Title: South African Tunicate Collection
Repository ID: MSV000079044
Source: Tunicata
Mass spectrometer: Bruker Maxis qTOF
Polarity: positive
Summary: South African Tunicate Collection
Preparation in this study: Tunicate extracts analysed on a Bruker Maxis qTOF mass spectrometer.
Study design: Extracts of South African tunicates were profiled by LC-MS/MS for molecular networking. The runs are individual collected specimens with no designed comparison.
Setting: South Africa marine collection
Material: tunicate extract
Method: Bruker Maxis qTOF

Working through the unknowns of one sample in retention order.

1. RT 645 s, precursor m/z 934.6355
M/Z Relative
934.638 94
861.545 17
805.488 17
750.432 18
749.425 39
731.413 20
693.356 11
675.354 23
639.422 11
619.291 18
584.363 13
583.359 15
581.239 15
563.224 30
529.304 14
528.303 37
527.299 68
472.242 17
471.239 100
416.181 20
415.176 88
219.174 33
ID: Tentatively CC(C)(C)c1cc(CCC(=O)OCC(CO)(COC(=O)CCc2cc(C(C)(C)C)c(O)c(C(C)(C)C)c2)COC(=O)CCc2cc(C(C)(C)C)c(O)c(C(C)(C)C)c2)cc(C(C)(C)C)c1O or a related isomer (C56H84O10, [M+NH4]+). Another ion of the same compound would help confirm this.
Annotated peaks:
219.174 C15H23O+
415.176 C23H27O7+
471.239 C27H35O7+
527.299 C31H43O7+
581.239 C32H37O10+
583.359 C35H51O7+
584.363 C34H50NO7+
639.422 C39H59O7+
749.425 C44H61O10+
805.488 C48H69O10+
934.638 C56H88NO10+ precursor

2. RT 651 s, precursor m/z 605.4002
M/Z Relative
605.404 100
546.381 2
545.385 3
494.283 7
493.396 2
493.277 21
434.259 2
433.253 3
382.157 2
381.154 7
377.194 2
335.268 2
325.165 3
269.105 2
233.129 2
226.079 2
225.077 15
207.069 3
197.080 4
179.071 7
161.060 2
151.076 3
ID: Ion C33H58NaO8+, likely [M+Na]+ of C33H58O8; structure open.
Annotated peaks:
151.076 C9H11O2+
161.060 C10H9O2+
179.071 C10H11O3+
225.077 C11H13O5+
377.194 C19H30NaO6+
381.154 C17H26NaO8+
493.277 C25H42NaO8+
605.404 C33H58NaO8+ precursor

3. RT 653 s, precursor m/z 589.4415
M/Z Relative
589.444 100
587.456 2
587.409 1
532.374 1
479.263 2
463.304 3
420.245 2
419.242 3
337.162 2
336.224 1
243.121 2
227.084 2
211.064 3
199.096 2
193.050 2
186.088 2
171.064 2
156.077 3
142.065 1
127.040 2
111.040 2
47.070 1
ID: Low-mass fragments fit 142.065 C10H8N+. Tentative formulas, best first: C31H61N2O8+, score 0.09. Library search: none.

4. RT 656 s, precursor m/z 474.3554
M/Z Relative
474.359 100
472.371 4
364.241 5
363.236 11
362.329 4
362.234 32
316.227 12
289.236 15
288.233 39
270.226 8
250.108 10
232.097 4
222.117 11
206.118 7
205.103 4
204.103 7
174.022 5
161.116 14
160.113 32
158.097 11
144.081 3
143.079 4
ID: Ion formula probably C29H48NO4+.
Annotated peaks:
144.081 C10H10N+
158.097 C11H12N+
160.113 C11H14N+
204.103 C12H14NO2+
205.103 C16H13+
206.118 C12H16NO2+
232.097 C13H14NO3+
250.108 C13H16NO4+
288.233 C19H30NO+
316.227 C20H30NO2+
362.234 C21H32NO4+
474.359 C29H48NO4+ precursor

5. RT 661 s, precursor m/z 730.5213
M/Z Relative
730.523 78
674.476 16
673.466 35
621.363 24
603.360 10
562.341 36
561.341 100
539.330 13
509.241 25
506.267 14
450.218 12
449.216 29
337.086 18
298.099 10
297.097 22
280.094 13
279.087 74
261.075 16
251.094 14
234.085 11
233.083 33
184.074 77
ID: Tentative formulas, best first: C43H72NO8+, score 0.09. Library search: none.

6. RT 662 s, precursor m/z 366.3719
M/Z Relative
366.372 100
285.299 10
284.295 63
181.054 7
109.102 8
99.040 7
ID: Tentatively N-cyclohexyloctadecanamide, CCCCCCCCCCCCCCCCCC(=O)NC1CCCCC1 or a related isomer (C24H47NO, [M+H]+). This scan alone may not settle the call.
Annotated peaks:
109.102 C8H13+
284.295 C18H38NO+ loss of C6H10
366.372 C24H48NO+ precursor
Candidates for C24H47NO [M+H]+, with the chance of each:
N-cyclohexyloctadecanamide, CCCCCCCCCCCCCCCCCC(=O)NC1CCCCC1: 0.69
other: 0.31

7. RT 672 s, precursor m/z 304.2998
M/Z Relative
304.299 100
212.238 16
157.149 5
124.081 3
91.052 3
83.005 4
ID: Tentatively Benzododecinium, CCCCCCCCCCCC[N+](C)(C)Cc1ccccc1 or a related isomer (C21H38N, [M]+).

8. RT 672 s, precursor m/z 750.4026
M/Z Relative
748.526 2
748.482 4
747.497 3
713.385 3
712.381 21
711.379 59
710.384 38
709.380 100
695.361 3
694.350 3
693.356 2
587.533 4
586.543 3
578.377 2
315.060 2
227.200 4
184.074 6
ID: Tentative formulas, best first: C46H56NO8+, score 0.09. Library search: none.

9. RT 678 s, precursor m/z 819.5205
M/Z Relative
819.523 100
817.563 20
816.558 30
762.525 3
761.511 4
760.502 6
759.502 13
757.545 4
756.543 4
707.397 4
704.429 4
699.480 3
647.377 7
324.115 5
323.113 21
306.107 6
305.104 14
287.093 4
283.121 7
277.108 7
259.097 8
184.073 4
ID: Ion C44H76NaO12+, likely [M+Na]+ of C44H76O12; structure open.
Annotated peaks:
277.108 C15H17O5+
287.093 C16H15O5+
305.104 C16H17O6+
647.377 C34H56NaO10+
707.397 C36H60NaO12+
759.502 C42H72NaO10+ loss of C2H4O2
819.523 C44H76NaO12+ precursor

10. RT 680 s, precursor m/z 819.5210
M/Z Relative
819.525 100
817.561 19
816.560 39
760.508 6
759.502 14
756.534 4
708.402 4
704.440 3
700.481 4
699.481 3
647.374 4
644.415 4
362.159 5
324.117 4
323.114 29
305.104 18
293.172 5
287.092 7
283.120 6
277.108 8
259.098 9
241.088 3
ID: Ion C44H76NaO12+, likely [M+Na]+ of C44H76O12; structure open.
Annotated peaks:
241.088 C15H13O3+
259.098 C15H15O4+
277.108 C15H17O5+
283.120 C14H19O6+
293.172 C15H26NaO4+
305.104 C16H17O6+
323.114 C16H19O7+
647.374 C34H56NaO10+
759.502 C42H72NaO10+ loss of C2H4O2
819.525 C44H76NaO12+ precursor

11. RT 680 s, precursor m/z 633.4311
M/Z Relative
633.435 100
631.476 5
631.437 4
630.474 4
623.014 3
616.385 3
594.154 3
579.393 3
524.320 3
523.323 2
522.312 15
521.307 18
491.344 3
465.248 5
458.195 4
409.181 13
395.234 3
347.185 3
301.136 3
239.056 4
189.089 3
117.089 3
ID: Ion formula probably C35H62NaO8+. This scan alone may not settle the call.

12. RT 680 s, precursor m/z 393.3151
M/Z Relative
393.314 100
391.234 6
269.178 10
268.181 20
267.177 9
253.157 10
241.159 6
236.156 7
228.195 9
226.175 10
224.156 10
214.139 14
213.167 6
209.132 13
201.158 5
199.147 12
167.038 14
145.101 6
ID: Ion formula probably C28H41O+.

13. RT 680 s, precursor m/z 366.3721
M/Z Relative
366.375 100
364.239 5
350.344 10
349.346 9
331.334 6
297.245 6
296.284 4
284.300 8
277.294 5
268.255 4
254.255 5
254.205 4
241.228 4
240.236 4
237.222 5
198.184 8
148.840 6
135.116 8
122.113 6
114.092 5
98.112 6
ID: Ion formula probably C24H48NO+.

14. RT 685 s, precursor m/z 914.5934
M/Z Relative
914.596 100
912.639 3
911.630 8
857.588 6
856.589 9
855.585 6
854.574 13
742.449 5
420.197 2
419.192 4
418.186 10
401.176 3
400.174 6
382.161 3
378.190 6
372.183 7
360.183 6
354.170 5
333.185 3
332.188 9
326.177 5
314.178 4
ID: Mass differences fit C2H4O2 to 854.574. No formula scored well. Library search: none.

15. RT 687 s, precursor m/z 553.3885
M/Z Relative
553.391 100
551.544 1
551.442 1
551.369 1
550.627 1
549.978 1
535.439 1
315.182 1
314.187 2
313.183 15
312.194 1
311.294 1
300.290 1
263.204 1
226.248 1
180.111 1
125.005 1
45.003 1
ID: Tentatively CCCCCCCCCCCCOC(=O)CCSCCC(=O)OCCCCCCC(O)CCCCC or a related isomer (C30H58O5S, [M+Na]+). Class: Carboxylic acids and derivatives. Another ion of the same compound would help confirm this.
Annotated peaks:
263.204 C14H31O2S+
553.391 C30H58NaO5S+ precursor

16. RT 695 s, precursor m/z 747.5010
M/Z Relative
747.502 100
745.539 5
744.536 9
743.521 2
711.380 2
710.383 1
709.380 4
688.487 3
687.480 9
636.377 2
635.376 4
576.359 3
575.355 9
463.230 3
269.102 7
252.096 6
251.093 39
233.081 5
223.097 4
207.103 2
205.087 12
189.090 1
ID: Mass differences fit C2H4O2 to 687.480. Tentative formulas, best first: C43H71O10+, score 0.14. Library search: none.

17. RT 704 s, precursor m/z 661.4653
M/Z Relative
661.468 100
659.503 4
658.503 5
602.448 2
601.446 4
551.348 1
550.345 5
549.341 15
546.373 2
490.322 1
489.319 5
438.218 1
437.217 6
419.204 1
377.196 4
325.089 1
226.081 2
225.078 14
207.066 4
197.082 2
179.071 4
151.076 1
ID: Ion formula probably C37H66NaO8+.
Annotated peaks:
151.076 C9H11O2+
179.071 C10H11O3+
197.082 C10H13O4+
207.066 C11H11O4+
225.078 C11H13O5+
377.196 C19H30NaO6+
419.204 C21H32NaO7+
437.217 C21H34NaO8+
489.319 C27H46NaO6+
549.341 C29H50NaO8+
601.446 C35H62NaO6+ loss of C2H4O2
661.468 C37H66NaO8+ precursor

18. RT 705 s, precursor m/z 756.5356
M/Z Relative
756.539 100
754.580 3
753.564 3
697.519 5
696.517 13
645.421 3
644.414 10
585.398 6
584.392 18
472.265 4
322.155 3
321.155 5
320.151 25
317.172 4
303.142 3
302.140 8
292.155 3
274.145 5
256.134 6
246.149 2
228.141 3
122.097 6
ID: Mass differences fit C2H4O2 to 696.517. Low-mass fragments fit 122.097 C8H12N+. No formula scored well. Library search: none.

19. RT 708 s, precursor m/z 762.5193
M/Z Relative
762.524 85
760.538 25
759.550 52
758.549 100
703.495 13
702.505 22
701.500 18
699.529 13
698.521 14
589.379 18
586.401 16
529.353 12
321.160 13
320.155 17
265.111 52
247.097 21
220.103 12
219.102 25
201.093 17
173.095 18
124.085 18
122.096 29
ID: Low-mass fragments fit 122.096 C8H12N+. No formula scored well. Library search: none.

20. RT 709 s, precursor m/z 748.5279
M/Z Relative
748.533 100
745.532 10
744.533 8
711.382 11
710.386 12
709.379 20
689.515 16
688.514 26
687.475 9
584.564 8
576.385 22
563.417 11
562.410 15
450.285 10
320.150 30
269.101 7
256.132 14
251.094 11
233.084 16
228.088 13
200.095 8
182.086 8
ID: Tentative formulas, best first: C43H75NO7P+, score 0.19. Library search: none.

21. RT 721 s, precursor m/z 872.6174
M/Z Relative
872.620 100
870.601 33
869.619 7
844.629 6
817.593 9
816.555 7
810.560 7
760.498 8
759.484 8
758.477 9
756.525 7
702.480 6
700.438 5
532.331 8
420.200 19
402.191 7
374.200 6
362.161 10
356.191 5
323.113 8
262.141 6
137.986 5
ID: Mass differences fit CO to 844.629, C4H8 to 816.555. No formula scored well. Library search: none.

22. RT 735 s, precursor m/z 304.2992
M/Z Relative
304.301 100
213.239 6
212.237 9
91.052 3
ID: Benzododecinium, CCCCCCCCCCCC[N+](C)(C)Cc1ccccc1 or a close isomer (C21H38N, [M]+).
